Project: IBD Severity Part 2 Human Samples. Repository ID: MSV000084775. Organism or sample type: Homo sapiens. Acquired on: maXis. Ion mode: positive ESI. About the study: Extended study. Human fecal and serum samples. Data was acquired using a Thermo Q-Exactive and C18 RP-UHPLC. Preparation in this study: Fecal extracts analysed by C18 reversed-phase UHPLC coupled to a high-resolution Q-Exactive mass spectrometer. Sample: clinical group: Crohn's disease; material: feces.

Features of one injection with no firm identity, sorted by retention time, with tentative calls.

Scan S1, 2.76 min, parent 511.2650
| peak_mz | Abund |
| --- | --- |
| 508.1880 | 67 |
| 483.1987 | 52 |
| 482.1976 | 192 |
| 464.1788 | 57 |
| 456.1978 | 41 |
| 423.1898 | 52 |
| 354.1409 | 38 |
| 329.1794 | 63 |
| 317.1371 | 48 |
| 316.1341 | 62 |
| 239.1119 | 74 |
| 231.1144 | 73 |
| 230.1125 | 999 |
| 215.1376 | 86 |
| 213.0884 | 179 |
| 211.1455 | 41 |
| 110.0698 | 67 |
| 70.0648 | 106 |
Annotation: Fragments with one fitting formula: 110.0698 C5H8N3+, 70.0648 C4H8N+.

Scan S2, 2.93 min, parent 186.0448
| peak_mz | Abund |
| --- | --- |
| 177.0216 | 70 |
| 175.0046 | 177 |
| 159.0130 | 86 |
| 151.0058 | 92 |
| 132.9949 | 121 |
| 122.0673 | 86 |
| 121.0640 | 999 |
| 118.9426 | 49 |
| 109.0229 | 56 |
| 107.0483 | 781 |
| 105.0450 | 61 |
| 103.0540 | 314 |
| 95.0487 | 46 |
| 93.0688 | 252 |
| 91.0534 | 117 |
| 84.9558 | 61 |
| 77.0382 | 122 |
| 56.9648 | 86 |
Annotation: Fragments with one fitting formula: 121.0640 C8H9O+, 107.0483 C7H7O+.

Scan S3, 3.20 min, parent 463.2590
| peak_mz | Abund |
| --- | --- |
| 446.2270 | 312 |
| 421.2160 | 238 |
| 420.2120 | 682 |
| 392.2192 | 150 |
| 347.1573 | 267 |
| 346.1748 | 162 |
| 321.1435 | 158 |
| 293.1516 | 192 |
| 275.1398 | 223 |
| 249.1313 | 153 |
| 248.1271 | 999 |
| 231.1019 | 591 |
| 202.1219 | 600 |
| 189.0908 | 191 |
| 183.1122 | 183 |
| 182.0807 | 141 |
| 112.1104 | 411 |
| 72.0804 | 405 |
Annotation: Likely formula C23H34N4O6 ([M+H]+, ion C23H35N4O6+). Estimated probability 0.80.
Peaks:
- 446.2270: C23H32N3O6+
- 392.2192: C23H28N4O2+•
- 347.1573: C18H23N2O5+
- 346.1748: C18H24N3O4+
- 321.1435: C16H21N2O5+
- 293.1516: C20H21O2+
- 248.1271: C14H18NO3+
- 231.1019: C17H13N+•
- 202.1219: C13H16NO+
- 183.1122: C9H15N2O2+
- 182.0807: C9H12NO3+
- 112.1104: C7H14N+
- 72.0804: C4H10N+

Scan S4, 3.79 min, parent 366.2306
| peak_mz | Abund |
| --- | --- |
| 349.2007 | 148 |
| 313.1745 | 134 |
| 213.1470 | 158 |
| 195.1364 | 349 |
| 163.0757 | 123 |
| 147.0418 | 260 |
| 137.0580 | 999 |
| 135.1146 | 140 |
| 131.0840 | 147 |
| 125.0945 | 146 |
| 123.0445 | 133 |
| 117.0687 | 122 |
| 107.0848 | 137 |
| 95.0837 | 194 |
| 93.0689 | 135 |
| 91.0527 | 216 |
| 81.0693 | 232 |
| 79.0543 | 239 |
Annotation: Likely formula C20H28O5 ([M+NH4]+, ion C20H32NO5+). Estimated probability 0.77.
Peaks:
- 213.1470: C12H21O3+
- 195.1364: C12H19O2+
- 137.0580: C8H9O2+
- 131.0840: C10H11+
- 125.0945: C8H13O+
- 117.0687: C9H9+
- 107.0848: C8H11+
- 93.0689: C7H9+
- 91.0527: C7H7+
- 81.0693: C6H9+
- 79.0543: C6H7+

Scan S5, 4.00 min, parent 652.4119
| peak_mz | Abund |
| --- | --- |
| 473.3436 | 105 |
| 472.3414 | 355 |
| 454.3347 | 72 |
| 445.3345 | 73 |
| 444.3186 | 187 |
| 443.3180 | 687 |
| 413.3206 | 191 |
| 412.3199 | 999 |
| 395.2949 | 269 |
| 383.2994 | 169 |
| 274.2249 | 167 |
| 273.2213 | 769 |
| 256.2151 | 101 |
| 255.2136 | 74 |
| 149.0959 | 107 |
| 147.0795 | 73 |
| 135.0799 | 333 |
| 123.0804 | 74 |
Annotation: Mass differences fit C6H12O6 to 472.3414. Fragments with one fitting formula: 135.0799 C9H11O+.

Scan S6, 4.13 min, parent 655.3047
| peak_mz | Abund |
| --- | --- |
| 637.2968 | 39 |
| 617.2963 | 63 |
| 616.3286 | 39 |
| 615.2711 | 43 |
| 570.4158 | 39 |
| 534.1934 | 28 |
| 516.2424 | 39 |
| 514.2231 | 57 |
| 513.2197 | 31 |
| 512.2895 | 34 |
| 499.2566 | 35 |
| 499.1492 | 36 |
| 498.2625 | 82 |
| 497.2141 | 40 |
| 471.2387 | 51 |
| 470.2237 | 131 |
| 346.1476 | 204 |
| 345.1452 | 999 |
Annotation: Ranked ion formulas (unconfirmed): C36H44N2NaO8+ (score 0.26, explains 81%).

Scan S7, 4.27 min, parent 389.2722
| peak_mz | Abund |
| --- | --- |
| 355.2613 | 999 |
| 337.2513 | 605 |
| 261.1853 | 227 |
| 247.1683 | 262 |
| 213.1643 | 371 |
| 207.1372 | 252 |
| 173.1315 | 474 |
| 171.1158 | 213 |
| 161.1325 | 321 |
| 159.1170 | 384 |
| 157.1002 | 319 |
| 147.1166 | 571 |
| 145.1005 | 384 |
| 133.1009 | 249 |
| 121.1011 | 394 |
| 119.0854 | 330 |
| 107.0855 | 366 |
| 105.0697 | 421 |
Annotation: Composition C24H37O4+; not identified further. Likely class: Steroids and steroid derivatives. Estimated probability 0.99.
Peaks:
- 247.1683: C16H23O2+
- 207.1372: C13H19O2+
- 173.1315: C13H17+
- 171.1158: C13H15+
- 157.1002: C12H13+
- 147.1166: C11H15+
- 145.1005: C11H13+
- 133.1009: C10H13+
- 121.1011: C9H13+
- 119.0854: C9H11+
- 107.0855: C8H11+
- 105.0697: C8H9+

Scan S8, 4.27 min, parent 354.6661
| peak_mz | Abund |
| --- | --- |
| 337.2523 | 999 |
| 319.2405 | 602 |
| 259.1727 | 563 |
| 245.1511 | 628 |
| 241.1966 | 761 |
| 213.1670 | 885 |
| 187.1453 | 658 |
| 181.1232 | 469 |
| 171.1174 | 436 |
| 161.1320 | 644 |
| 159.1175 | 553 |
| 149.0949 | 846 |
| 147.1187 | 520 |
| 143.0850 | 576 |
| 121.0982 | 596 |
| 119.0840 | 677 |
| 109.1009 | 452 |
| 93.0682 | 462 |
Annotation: Fragments with one fitting formula: 149.0949 C10H13O+, 143.0850 C11H11+, 109.1009 C8H13+.

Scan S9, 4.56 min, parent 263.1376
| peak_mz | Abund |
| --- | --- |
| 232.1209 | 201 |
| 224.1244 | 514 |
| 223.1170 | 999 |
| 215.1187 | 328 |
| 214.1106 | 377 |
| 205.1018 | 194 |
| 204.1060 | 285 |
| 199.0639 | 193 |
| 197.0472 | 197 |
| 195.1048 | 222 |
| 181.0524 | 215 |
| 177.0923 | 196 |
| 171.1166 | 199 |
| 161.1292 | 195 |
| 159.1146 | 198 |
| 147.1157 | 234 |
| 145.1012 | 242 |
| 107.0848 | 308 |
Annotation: Fragments with one fitting formula: 147.1157 C11H15+, 107.0848 C8H11+.

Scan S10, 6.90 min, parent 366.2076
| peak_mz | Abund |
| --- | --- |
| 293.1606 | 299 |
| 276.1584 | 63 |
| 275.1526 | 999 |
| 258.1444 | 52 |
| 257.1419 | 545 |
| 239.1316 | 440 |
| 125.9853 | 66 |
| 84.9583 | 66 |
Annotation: Composition C21H29NNaO3+; not identified further. Another ion of the same compound would help confirm this.

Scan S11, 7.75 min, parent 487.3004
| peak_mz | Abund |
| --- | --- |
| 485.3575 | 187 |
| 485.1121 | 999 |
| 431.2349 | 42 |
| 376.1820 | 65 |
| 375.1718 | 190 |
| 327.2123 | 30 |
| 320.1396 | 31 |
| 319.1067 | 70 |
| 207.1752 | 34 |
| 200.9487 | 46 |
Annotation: Best ion formula, uncertain: C29H44O4P+. This scan alone may not settle the call.

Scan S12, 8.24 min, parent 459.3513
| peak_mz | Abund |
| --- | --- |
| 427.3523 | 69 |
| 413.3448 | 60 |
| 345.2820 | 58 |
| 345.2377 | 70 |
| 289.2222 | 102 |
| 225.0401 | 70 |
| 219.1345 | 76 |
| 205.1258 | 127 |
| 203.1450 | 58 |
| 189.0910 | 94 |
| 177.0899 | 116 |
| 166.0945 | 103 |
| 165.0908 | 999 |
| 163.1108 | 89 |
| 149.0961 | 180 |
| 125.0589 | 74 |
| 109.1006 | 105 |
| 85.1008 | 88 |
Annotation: Fragments with one fitting formula: 163.1108 C11H15O+, 125.0589 C7H9O2+, 109.1006 C8H13+, 85.1008 C6H13+.

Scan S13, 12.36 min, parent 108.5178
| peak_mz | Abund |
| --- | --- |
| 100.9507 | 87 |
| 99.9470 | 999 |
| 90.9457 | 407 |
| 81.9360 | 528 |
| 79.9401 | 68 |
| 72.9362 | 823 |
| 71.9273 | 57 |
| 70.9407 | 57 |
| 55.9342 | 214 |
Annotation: Reads as inorganic or metal-containing ion. Estimated probability 0.80.
